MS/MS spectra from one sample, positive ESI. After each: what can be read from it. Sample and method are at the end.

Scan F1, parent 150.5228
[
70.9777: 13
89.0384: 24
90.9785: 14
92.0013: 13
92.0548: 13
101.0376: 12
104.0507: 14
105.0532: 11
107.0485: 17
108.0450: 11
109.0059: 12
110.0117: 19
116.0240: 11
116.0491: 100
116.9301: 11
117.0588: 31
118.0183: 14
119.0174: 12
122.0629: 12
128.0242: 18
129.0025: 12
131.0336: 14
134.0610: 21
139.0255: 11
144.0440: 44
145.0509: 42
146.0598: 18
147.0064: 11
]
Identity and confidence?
Not annotated. RT = 98 s

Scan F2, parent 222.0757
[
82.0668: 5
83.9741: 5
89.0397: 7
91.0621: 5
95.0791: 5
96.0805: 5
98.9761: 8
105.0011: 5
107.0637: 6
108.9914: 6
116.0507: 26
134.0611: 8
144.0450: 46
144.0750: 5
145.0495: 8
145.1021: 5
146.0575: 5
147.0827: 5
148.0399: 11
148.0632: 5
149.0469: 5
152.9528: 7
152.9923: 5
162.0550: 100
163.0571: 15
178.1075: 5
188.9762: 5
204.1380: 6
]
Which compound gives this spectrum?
Likely formula C11H11NO4 ([M+H]+, ion C11H12NO4+). Confidence 0.80. RT = 185 s.
Assigned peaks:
- 144.0450: C9H6NO+ (C2H6O3 lost)
- 148.0399: C8H6NO2+ (C3H6O2 lost)
- 162.0550: C9H8NO2+ (C2H4O2 lost)

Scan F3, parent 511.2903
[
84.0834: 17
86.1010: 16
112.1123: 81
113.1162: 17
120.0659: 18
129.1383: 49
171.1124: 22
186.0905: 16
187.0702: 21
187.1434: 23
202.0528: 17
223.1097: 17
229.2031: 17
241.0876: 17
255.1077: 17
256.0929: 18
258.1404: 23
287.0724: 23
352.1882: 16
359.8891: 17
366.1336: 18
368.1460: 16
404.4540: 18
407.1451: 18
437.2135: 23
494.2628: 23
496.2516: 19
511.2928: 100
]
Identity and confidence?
Ranked ion formulas (unconfirmed): C28H39N4O5+, score 0.19. Precursor loses NH3 to 494.2628. Small ions: 129.1383 C7H17N2+, 120.0659 C4H10NO3+, 112.1123 C7H14N+. RT = 135 s

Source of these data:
Organism or sample type: Mus musculus
Acquired on: maXis
Method: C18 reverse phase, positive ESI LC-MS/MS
Material: feces
Treatment stage: Post-treatment
Time: day after treatment: d18
Treatment: drinking water only (control)
Repository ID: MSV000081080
